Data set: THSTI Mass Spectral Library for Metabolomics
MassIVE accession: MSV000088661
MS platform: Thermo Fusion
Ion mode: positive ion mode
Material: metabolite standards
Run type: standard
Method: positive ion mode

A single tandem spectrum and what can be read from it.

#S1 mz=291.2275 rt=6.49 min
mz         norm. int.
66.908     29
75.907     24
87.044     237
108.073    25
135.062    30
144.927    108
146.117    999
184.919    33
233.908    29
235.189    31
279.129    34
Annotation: The ion at 146.117 would be the monomer if this is a proton-bound dimer. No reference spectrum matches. Tentative formulas, best first: C14H31N2O4+ (score 0.34, explains 47%). Small ions: 87.044 C4H7O2+.
